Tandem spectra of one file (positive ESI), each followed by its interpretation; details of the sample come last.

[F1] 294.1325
msms = {96.0814: (202, "C6H10N+ (loss of C13H10S)"), 97.0887: 142, 108.9853: 125, 111.9200: 146, 123.0241: 85, 129.0680: (158, "C10H9+ (loss of C9H11NS)"), 141.0653: 53, 143.0985: 227, 145.0538: 190, 160.1313: 158, 178.0739: 134, 197.0419: (1000, "C13H9S+ (loss of C6H11N)"), 197.1198: 45, 198.0400: 121, 199.0401: 182, 201.9328: 158, 202.1079: 255, 204.0851: (130, "C12H14NS+ (loss of C7H6)"), 209.0396: (154, "C14H9S+ (loss of C5H11N)"), 216.1278: 178, 217.0980: (121, "C17H13+ (loss of C2H7NS)"), 218.1065: 101, 221.0410: (186, "C15H9S+ (loss of C4H11N)"), 223.0611: 296, 223.2346: 61, 234.0593: 186, 235.0585: (182, "C16H11S+ (loss of C3H9N)"), 236.0669: 316, 236.8933: 97, 252.0812: (85, "C16H14NS+ (loss of C3H6)"), 265.0772: 158, 279.1076: 178, 285.1820: 130, 294.1297: (166, "C19H20NS+ (precursor)")}
Result: [M+H]+ of C19H19NS; best candidate, uncertain: pimethixene, CN1CCC(=C2c3ccccc3Sc3ccccc32)CC1. Likely class: Benzothiazepines. Observed at 3.5 min.
Chance of each structure for C19H19NS [M+H]+: pimethixene, CN1CCC(=C2c3ccccc3Sc3ccccc32)CC1, p=0.58; 1-methyl-3-(thioxanthen-9-ylidenemethyl)pyrrolidine, CN1CCC(C=C2c3ccccc3Sc3ccccc32)C1, p=0.03; none of these, p=0.39

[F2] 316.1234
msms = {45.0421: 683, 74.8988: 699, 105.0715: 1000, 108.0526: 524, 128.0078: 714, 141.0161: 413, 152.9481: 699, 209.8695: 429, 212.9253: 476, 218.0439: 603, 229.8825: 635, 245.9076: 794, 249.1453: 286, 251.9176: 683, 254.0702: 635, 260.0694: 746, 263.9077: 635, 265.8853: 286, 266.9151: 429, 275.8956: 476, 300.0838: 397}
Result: Tentative composition C17H19ClN3O+. This scan alone may not settle the call. Much of the strong signal is not assigned to this ion. Observed at 10.0 min.

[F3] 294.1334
msms = {94.0662: (53, "C6H8N+"), 96.0805: (133, "C6H10N+ (loss of C13H10S)"), 97.0861: 40, 142.0785: 51, 165.0711: 55, 178.0771: 65, 179.0851: (56, "C14H11+ (loss of C5H9NS)"), 197.0419: (1000, "C13H9S+ (loss of C6H11N)"), 198.0459: 149, 199.0370: 41, 210.0490: 119, 211.0576: (61, "C14H11S+ (loss of C5H9N)"), 221.0395: (105, "C15H9S+ (loss of C4H11N)"), 222.0481: 145, 223.0579: (157, "C15H11S+ (loss of C4H9N)"), 224.0558: 48, 234.0501: 85, 235.0580: (56, "C16H11S+ (loss of C3H9N)"), 249.0713: (63, "C17H13S+ (loss of C2H7N)"), 294.1301: (112, "C19H20NS+ (precursor)")}
Result: [M+H]+ of C19H19NS, probably pimethixene, CN1CCC(=C2c3ccccc3Sc3ccccc32)CC1. Likely class: Benzothiazepines. Observed at 3.9 min.
Chance of each structure: pimethixene, CN1CCC(=C2c3ccccc3Sc3ccccc32)CC1 as [M+H]+, p=0.80; CN1CCC(=C2c3ccccc3C=Cc3sccc32)CC1 as [M+H]+, p=0.05; 9-(1-methylpiperidin-4-yl)thioxanthen-9-ol, CN1CCC(C2(O)c3ccccc3Sc3ccccc32)CC1 as [M+H-H2O]+, p=0.04; none of these, p=0.11

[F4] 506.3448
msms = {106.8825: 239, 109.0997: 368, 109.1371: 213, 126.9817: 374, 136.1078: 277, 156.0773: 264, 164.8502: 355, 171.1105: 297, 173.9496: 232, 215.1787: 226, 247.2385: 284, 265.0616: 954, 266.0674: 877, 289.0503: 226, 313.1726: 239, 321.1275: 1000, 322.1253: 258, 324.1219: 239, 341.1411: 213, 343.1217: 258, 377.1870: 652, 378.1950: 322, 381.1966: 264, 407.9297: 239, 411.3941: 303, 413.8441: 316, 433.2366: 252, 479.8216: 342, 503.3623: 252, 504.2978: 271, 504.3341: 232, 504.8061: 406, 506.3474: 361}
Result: Tentative composition C29H49NO4P+. This scan alone may not settle the call. Observed at 8.1 min.

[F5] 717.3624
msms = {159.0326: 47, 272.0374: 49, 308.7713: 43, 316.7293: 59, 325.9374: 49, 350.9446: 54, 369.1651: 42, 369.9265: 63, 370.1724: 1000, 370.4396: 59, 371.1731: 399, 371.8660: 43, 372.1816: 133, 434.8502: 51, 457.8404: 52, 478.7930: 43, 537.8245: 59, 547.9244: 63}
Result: [2M+Na]+ of C18H25N3O4; best candidate, uncertain: molracetam, COc1ccc(C(=O)N2CCN(CC(=O)N3CCOCC3)CC2)cc1. Another ion of the same compound would help confirm this. Observed at 3.0 min.

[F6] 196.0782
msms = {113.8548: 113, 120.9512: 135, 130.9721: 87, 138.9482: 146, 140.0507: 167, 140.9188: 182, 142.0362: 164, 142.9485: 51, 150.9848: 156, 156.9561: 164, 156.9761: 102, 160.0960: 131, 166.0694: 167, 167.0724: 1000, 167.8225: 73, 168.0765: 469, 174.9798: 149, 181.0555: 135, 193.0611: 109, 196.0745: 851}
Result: Tentative composition C13H10NO+. This scan alone may not settle the call. Observed at 4.0 min.

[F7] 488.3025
msms = {56.0249: 31, 93.0697: (28, "C7H9+"), 109.0975: 28, 139.1711: 31, 143.0865: (29, "C11H11+"), 159.1204: 28, 168.8347: 31, 175.1484: (29, "C13H19+"), 208.7861: 28, 213.1626: 28, 227.1585: (39, "C11H24NaO3+"), 228.1453: 30, 228.1830: 28, 241.1919: 29, 283.1520: 35, 296.2444: 29, 318.0729: 38, 322.0752: 34, 329.1610: 32, 337.2544: 67, 348.1350: 28, 377.2390: 29, 398.2553: (28, "C21H36NO6+ (loss of C5H7Na)"), 412.2780: 45, 413.2654: (260, "C24H38NaO4+ (loss of C2H5NO2)"), 414.2726: 63, 420.2328: (32, "C21H35NNaO6+ (loss of C5H8)"), 431.2724: (29, "C24H40NaO5+ (loss of C2H3NO)"), 432.8600: 31, 446.1238: 28, 452.2609: 28, 454.2613: 34, 470.2830: (167, "C26H41NNaO5+ (loss of H2O)"), 471.2921: 63, 486.2585: 55, 488.2987: (1000, "C26H43NNaO6+ (precursor)")}
Result: Tentatively glycocholic acid, CC(CCC(=O)NCC(=O)O)C1CCC2C3C(O)CC4CC(O)CCC4(C)C3CC(O)C12C or a related isomer (C26H43NO6, [M+Na]+). Observed at 4.4 min.

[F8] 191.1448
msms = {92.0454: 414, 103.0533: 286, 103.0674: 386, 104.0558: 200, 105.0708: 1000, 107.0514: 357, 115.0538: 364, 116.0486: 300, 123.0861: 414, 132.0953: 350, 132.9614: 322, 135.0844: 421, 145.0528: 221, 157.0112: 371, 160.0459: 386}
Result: Tentative composition C13H19O+. Another ion of the same compound would help confirm this. Much of the strong signal is not assigned to this ion. Observed at 3.7 min.

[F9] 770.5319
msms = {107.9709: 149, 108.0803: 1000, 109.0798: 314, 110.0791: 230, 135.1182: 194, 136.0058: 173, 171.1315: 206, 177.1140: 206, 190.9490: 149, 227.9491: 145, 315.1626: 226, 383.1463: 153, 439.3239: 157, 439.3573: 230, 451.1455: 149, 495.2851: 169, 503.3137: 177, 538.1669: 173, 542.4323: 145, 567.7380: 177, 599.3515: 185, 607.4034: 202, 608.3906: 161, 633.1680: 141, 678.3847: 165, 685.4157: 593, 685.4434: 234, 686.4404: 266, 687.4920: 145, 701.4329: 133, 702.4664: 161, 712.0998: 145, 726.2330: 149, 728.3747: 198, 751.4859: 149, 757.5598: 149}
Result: Tentative composition C42H77NO9P+. Observed at 7.7 min.

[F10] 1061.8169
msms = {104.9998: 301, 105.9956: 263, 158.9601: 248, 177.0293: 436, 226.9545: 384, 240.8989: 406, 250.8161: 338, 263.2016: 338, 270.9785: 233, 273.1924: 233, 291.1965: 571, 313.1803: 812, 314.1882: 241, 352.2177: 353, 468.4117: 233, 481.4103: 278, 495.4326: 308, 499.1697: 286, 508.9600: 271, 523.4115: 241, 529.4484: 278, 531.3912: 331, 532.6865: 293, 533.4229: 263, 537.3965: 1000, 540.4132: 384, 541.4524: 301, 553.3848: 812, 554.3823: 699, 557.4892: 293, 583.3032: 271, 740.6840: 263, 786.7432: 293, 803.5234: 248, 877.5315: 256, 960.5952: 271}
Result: Tentative composition C60H117O10S2+. Another ion of the same compound would help confirm this. Much of the strong signal is not assigned to this ion. Observed at 9.2 min.

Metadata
Instrument: maXis
Sample: run type: standard; extract: methanol; dose: 10 µM
Data set: NIH Pharmacologically Active Library
